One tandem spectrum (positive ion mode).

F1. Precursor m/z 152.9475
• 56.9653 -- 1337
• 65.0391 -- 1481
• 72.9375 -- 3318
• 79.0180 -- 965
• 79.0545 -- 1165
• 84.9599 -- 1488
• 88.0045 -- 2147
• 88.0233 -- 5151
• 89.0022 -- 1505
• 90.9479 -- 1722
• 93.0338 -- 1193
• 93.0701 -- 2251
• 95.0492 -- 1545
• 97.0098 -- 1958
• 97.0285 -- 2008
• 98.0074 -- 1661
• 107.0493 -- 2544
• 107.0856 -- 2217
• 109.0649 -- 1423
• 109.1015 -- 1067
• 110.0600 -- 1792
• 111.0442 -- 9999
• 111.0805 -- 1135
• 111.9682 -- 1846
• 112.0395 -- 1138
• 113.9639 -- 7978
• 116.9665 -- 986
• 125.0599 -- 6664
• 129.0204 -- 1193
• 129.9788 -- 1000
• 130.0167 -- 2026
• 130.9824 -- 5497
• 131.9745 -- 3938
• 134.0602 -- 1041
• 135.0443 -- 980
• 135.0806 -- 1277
Formula: undetermined. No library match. Observed at 22 s.

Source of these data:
MS platform: Q Exactive
Preparation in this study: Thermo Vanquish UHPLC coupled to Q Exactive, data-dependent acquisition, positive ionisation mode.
Study design: Data set from a Q Exactive LC-MS/MS study of a cyclic peptide natural product, 94NPD2, which is similar to veraguamides. The runs include the sample, related fraction, blanks and a standard mix; no comparison between biological conditions is designed.
Sample: run type: standard; method: Q Exactive, Vanquish, DDA, positive mode; material: standard mix
Data set: cyclic peptide 94NPD2 - positive mode
Keywords: gnps
